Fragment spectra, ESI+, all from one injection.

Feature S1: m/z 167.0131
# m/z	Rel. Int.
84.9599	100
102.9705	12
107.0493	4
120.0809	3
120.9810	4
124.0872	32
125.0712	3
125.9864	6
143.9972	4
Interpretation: Probably not a sample metabolite as such: calcium adduct ion, CaC5H7N2O2+. RT = 355 s

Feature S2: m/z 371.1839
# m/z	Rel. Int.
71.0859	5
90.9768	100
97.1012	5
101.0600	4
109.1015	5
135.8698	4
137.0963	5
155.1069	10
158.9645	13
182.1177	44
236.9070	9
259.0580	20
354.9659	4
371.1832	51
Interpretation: Ion formula C20H28NaO5+; adduct and structure open. This ion alone may not settle the call. Some main peaks are unassigned, so the spectrum may be mixed. RT = 358 s

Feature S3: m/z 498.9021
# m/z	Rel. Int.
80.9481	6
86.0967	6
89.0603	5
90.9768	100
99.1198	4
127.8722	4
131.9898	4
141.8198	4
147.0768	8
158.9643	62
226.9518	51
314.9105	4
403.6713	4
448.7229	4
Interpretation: Probably not a sample metabolite as such: salt cluster ion, C7H3O10F6Na6+. RT = 357 s

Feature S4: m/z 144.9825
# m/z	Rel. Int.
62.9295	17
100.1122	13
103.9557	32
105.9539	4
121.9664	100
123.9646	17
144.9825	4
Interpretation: Likely inorganic or metal-containing ion. RT = 354 s

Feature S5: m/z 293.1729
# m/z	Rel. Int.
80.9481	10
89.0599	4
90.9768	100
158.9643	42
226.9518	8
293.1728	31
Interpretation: Likely inorganic or metal-containing ion. RT = 351 s

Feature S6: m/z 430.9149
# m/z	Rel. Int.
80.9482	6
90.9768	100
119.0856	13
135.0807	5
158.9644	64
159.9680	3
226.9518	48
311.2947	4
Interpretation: Probably not a sample metabolite as such: salt cluster ion, C6H6O12Na7+. RT = 357 s

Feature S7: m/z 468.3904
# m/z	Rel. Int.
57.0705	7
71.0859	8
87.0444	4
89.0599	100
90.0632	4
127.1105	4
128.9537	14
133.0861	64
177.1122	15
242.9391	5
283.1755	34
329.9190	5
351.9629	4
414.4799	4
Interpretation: Likely formula C24H50O7 ([M+NH4]+, ion C24H54NO7+). RT = 355 s.
Possible structures for C24H50O7 [M+NH4]+ (probability): Hexaethylene glycol monododecyl ether, CCCCCCCCCCCCOCCOCCOCCOCCOCCOCCO, p=0.15; CCCCCCCCCCC(C)OCCOCCOCCOCCOCCOCCO (in silico), p=0.05; CCCCCCCC(CCCC)OCCOCCOCCOCCOCCOCCO, p=0.04; not listed, p=0.76
Annotated peaks: 57.0705 C4H9+; 71.0859 C5H11+; 87.0444 C4H7O2+; 283.1755 C12H27O7+

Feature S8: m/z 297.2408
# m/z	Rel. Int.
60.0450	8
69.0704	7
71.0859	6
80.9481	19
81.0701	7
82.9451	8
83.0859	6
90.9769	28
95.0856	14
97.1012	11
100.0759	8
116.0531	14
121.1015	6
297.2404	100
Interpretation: Ion formula probably C16H34NaO3+. This ion alone may not settle the call. RT = 352 s

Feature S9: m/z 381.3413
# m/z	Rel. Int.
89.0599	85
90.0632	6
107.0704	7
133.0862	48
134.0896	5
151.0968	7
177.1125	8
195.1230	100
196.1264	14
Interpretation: Likely 3,6,9,12-Tetraoxatetracosan-1-ol, CCCCCCCCCCCCOCCOCCOCCOCCO or a close isomer (C20H42O5, [M+NH4]+). What was isolated is the M+1 isotope of that ion. RT = 352 s

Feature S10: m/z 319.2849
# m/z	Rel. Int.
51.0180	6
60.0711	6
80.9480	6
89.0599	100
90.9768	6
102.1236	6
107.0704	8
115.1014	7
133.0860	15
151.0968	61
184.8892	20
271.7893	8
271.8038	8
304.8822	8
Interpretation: Likely Triethylene Glycol Monododecyl Ether, CCCCCCCCCCCCOCCOCCOCCO or a close isomer (C18H38O4, [M+H]+). RT = 353 s.
Possible structures for C18H38O4 [M+H]+ (probability): Triethylene Glycol Monododecyl Ether, CCCCCCCCCCCCOCCOCCOCCO, p=0.78; not listed, p=0.22
Annotated peaks: 107.0704 C4H11O3+; 151.0968 C6H15O4+

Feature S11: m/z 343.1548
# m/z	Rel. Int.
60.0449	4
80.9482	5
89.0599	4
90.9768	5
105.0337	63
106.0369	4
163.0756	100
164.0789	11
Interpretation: Likely Di(propylene glycol) dibenzoate, CC(COCC(C)OC(=O)c1ccccc1)OC(=O)c1ccccc1 or a close isomer (C20H22O5, [M+H]+). This scan alone may not settle the call. RT = 361 s.
Possible structures for C20H22O5 [M+H]+ (probability): Di(propylene glycol) dibenzoate, CC(COCC(C)OC(=O)c1ccccc1)OC(=O)c1ccccc1, p=0.29; 1-(1-benzoyloxypropoxy)propyl benzoate, CCC(OC(=O)c1ccccc1)OC(CC)OC(=O)c1ccccc1, p=0.16; 2-(2-benzoyloxypropoxy)propyl benzoate, CC(COC(=O)c1ccccc1)OCC(C)OC(=O)c1ccccc1, p=0.08; 2-(1-benzoyloxypropan-2-yloxy)propyl benzoate, CC(COC(=O)c1ccccc1)OC(C)COC(=O)c1ccccc1, p=0.06; 3-(3-benzoyloxypropoxy)propyl benzoate, O=C(OCCCOCCCOC(=O)c1ccccc1)c1ccccc1, p=0.06; not listed, p=0.35
Annotated peaks: 105.0337 C7H5O+; 163.0756 C10H11O2+

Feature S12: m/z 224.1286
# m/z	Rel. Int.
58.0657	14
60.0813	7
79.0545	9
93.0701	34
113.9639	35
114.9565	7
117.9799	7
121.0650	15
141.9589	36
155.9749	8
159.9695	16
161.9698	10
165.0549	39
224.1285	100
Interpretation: Ion formula C12H18NO3+; adduct and structure open. RT = 355 s

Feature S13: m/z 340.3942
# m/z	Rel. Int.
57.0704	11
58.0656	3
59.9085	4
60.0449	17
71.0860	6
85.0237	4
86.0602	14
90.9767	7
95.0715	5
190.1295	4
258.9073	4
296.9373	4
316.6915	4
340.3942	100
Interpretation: By mass alone: 86.0602 C4H8NO+, 71.0860 C5H11+, 60.0449 C2H6NO+, 58.0656 C3H8N+, 57.0704 C4H9+. Formula: undetermined. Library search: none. RT = 365 s

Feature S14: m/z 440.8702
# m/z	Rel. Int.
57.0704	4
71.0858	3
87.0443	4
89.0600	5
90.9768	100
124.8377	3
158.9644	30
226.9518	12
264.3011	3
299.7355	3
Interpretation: Likely inorganic or metal-containing ion. RT = 361 s

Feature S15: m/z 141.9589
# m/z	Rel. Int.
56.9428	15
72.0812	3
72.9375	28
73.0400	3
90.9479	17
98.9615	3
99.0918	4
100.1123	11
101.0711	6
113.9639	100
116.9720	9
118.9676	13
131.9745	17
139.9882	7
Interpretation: Likely inorganic or metal-containing ion. RT = 362 s

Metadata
Sample origin: Mus musculus
MS platform: Q Exactive
Sample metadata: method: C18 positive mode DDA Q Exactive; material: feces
Dataset: Maternal Infant Mouse Antibiotics
Repository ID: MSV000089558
